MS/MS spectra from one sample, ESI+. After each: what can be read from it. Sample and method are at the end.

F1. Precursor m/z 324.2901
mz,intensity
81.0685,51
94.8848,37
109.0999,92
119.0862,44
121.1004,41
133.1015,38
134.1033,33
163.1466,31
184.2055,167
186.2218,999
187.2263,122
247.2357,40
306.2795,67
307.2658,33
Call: Likely the lipid NAE 18:2 (C20H37NO2, [M+H]+). This scan alone may not settle the call. (p = 0.80). Eluted at 436 s.
Peak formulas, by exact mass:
- 81.0685: C6H9+
- 109.0999: C8H13+
- 119.0862: C9H11+
- 121.1004: C9H13+
- 184.2055: C12H26N+
- 186.2218: C12H28N+
- 306.2795: C20H36NO+ (loss of H2O)

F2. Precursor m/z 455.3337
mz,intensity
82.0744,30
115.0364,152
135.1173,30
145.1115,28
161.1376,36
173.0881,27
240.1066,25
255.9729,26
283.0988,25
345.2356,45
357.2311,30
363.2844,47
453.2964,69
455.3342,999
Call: Tentative composition C24H48NaO6+. This scan alone may not settle the call. Eluted at 435 s.

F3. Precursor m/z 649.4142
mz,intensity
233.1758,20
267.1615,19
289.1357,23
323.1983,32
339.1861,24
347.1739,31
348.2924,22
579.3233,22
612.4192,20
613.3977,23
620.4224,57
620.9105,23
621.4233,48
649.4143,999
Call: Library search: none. No formula scored well. Neutral losses: CO to 621.4233, 2 H2O to 613.3977. Eluted at 462 s.

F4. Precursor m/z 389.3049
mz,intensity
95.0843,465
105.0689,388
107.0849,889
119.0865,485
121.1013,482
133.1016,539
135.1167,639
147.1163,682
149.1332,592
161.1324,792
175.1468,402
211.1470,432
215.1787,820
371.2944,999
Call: Likely Methyl Deoxycholate, COC(=O)CCC(C)C1CCC2C3CCC4CC(O)CCC4(C)C3CC(O)C12C or a close isomer (C25H42O4, [M+H-H2O]+). (p = 0.70). Eluted at 420 s.
Peak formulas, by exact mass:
- 95.0843: C7H11+
- 105.0689: C8H9+
- 107.0849: C8H11+
- 119.0865: C9H11+
- 121.1013: C9H13+
- 133.1016: C10H13+
- 135.1167: C10H15+
- 147.1163: C11H15+
- 149.1332: C11H17+
- 161.1324: C12H17+
- 175.1468: C13H19+
- 211.1470: C16H19+
- 215.1787: C16H23+
- 371.2944: C25H39O2+ (loss of H2O)
Possible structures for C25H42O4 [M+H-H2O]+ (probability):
- 0.05 COC(=O)CCC(C)C1CCC2C3C(O)CC4CC(O)CCC4(C)C3CCC12C
- 0.05 Methyl Deoxycholate, COC(=O)CCC(C)C1CCC2C3CCC4CC(O)CCC4(C)C3CC(O)C12C
- 0.04 COC(=O)CCC(C)C1CCC2C3CCC4CC(O)CCC4(C)C3C(O)CC12C
- 0.86 other

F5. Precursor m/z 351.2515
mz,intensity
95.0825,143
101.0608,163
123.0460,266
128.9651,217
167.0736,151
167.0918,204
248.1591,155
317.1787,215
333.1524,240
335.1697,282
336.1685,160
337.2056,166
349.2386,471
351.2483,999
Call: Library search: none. No formula scored well. Fragments with one fitting formula: 101.0608 C5H9O2+. Eluted at 402 s.

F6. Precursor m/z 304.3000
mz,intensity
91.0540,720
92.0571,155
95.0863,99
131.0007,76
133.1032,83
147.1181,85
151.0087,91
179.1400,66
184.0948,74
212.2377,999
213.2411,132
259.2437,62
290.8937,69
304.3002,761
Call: Tentatively Benzododecinium, CCCCCCCCCCCC[N+](C)(C)Cc1ccccc1 or a related isomer (C21H38N, [M]+). (p = 0.58). Eluted at 382 s.
Peak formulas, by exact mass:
- 91.0540: C7H7+
- 95.0863: C7H11+
- 147.1181: C11H15+
- 212.2377: C14H30N+ (loss of C7H8)
- 259.2437: C19H31+ (loss of C2H7N)
- 304.3002: C21H38N+ precursor
Possible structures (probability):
- 0.58 Benzododecinium, CCCCCCCCCCCC[N+](C)(C)Cc1ccccc1 as [M]+
- 0.03 N-benzyltetradecan-1-amine, CCCCCCCCCCCCCCNCc1ccccc1 as [M+H]+
- 0.39 other

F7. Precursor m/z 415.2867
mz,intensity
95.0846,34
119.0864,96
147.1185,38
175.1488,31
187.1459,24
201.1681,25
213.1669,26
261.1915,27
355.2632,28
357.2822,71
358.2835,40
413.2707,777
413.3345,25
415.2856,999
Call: Composition C24H40NaO4+; not identified further. Eluted at 363 s.

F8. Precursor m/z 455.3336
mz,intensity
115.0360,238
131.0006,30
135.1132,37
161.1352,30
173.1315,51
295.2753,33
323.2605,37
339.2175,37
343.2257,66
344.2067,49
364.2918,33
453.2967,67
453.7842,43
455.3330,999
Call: Tentative composition C24H48NaO6+. This scan alone may not settle the call. Eluted at 436 s.

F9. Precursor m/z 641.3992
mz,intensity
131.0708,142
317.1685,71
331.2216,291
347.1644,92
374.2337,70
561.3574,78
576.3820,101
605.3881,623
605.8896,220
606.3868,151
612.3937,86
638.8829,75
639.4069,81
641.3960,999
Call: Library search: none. No formula scored well. Eluted at 469 s.

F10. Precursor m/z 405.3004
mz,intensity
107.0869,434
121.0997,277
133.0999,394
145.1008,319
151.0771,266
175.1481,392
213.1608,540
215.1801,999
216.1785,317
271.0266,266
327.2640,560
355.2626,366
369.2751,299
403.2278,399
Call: Tentative composition C25H41O4+. Much of the strong signal is not assigned to this ion. Eluted at 389 s.

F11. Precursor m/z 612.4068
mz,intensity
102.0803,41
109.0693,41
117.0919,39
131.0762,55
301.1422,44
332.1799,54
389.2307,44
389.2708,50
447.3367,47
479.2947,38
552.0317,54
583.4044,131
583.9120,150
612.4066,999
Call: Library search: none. No formula scored well. Eluted at 480 s.

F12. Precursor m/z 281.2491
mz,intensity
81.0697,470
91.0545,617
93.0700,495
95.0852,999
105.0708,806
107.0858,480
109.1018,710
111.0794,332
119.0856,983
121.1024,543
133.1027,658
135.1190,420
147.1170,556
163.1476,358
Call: A weak lead: FA 18:2, C18H32O2, [M+H]+. (p = 0.55). Eluted at 403 s.
Peak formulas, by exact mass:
- 81.0697: C6H9+
- 91.0545: C7H7+
- 93.0700: C7H9+
- 95.0852: C7H11+
- 105.0708: C8H9+
- 107.0858: C8H11+
- 109.1018: C8H13+
- 111.0794: C7H11O+
- 119.0856: C9H11+
- 121.1024: C9H13+
- 133.1027: C10H13+
- 147.1170: C11H15+
- 163.1476: C12H19+

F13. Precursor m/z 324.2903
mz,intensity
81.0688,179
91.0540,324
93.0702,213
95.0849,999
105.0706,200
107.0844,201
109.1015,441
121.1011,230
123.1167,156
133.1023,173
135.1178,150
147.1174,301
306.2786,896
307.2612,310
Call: C20H38NO2+; most likely C20H37NO2 as [M+H]+. No structure assigned. (p = 0.95). Eluted at 431 s.
Peak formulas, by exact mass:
- 81.0688: C6H9+
- 91.0540: C7H7+
- 93.0702: C7H9+
- 95.0849: C7H11+
- 105.0706: C8H9+
- 107.0844: C8H11+
- 109.1015: C8H13+
- 121.1011: C9H13+
- 123.1167: C9H15+
- 133.1023: C10H13+
- 135.1178: C10H15+
- 147.1174: C11H15+
- 306.2786: C20H36NO+ (loss of H2O)
- 307.2612: C20H35O2+ (loss of NH3)

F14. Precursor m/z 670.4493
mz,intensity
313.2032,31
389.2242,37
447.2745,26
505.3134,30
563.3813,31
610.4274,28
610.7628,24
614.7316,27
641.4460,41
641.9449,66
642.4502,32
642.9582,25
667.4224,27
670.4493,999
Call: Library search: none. No formula scored well. Neutral losses: C2H4O2 to 610.4274. Eluted at 505 s.

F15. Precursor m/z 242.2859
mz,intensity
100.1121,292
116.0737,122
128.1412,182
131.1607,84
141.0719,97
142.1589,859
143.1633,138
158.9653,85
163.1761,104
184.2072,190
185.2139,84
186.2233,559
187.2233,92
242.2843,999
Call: Composition C16H36N+; not identified further. Likely class: Organonitrogen compounds. This scan alone may not settle the call. (p = 0.97). Eluted at 837 s.
Peak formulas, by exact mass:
- 100.1121: C6H14N+
- 142.1589: C9H20N+
- 184.2072: C12H26N+ (loss of C4H10)
- 186.2233: C12H28N+ (loss of C4H8)
- 242.2843: C16H36N+ precursor

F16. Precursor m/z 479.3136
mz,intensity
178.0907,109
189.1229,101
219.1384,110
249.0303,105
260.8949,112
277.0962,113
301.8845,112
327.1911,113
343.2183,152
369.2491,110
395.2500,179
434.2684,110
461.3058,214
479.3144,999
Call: Tentative composition C29H44NaO4+. This scan alone may not settle the call. Eluted at 457 s.

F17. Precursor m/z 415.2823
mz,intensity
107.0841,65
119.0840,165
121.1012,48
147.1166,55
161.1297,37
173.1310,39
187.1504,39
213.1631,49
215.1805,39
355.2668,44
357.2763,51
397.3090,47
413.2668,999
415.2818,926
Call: Composition C24H40NaO4+; not identified further. Eluted at 365 s.

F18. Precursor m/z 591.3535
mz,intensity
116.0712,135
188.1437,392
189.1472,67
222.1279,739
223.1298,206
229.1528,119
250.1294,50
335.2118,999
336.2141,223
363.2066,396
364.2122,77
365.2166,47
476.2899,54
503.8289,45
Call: Tentative composition C34H47N4O5+. (p = 0.63). Eluted at 381 s.
Peak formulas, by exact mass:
- 116.0712: C5H10NO2+
- 188.1437: C13H18N+
- 222.1279: C16H16N+
- 335.2118: C22H27N2O+
- 365.2166: C18H29N4O4+
- 476.2899: C29H38N3O3+

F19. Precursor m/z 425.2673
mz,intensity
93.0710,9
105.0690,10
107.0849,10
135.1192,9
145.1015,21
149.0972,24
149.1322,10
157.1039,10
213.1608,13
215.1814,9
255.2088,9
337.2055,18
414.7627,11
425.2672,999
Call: Tentative composition C25H38NaO4+. This scan alone may not settle the call. Eluted at 406 s.

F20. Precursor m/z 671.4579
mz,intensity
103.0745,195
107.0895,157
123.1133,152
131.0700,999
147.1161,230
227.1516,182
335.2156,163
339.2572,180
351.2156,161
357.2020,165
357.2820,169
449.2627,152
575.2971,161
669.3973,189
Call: Tentative composition C33H67O13+. This scan alone may not settle the call. Much of the strong signal is not assigned to this ion. Eluted at 360 s.

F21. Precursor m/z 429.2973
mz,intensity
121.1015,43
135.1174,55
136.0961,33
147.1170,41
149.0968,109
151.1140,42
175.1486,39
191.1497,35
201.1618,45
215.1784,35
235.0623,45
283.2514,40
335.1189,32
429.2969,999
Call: Tentative composition C27H41O4+. This scan alone may not settle the call. Eluted at 419 s.

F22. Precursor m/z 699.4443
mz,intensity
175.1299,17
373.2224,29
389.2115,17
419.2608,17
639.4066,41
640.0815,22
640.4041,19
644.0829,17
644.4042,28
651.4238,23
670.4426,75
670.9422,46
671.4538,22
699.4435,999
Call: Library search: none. No formula scored well. Neutral losses: CO to 671.4538. Eluted at 516 s.

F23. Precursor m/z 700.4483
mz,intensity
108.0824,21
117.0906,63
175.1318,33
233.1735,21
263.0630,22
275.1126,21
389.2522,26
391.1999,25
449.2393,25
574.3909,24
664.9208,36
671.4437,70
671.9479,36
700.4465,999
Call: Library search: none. No formula scored well. Fragments with one fitting formula: 108.0824 C7H10N+. Eluted at 471 s.

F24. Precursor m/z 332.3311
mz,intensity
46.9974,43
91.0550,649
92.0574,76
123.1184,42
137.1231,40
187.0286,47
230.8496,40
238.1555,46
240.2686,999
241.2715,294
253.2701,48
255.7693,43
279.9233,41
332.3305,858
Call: Tentatively Benzyl-dimethyl-tetradecylammonium, CCCCCCCCCCCCCC[N+](C)(C)Cc1ccccc1 or a related isomer (C23H42N, [M]+). Likely class: Benzene and substituted derivatives. This scan alone may not settle the call. (p = 0.54). Eluted at 417 s.
Peak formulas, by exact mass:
- 91.0550: C7H7+
- 123.1184: C9H15+
- 240.2686: C16H34N+ (loss of C7H8)
- 332.3305: C23H42N+ precursor
Possible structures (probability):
- 0.54 Benzyl-dimethyl-tetradecylammonium, CCCCCCCCCCCCCC[N+](C)(C)Cc1ccccc1 as [M]+
- 0.04 Piptamine(antibiotic), CCCCCCCCCCCCCCCN(C)Cc1ccccc1 as [M+H]+
- 0.04 N-benzylhexadecan-1-amine, CCCCCCCCCCCCCCCCNCc1ccccc1 as [M+H]+
- 0.38 other

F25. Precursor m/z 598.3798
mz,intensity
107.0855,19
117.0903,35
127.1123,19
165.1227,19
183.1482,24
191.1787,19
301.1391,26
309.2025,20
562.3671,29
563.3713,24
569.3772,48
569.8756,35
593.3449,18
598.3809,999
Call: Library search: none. No formula scored well. Fragments with one fitting formula: 165.1227 C6H17N2O3+. Eluted at 447 s.

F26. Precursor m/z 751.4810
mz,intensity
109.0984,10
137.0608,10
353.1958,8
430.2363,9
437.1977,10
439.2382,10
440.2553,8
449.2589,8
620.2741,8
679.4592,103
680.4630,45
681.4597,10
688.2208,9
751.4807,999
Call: Tentative composition C36H72NaO14+. Another ion of the same compound would help confirm this. (p = 0.78). Eluted at 372 s.
Peak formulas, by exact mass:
- 137.0608: C8H9O2+
- 437.1977: C17H34NaO11+
- 751.4807: C36H72NaO14+ precursor

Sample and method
Organism: Mus musculus
Mass spectrometer: maXis
Material: feces
Time: day of treatment: d3
Treatment stage: Treatment
Method: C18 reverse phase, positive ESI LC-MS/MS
Treatment: pHMO in drinking water
Tags: Metabolomics
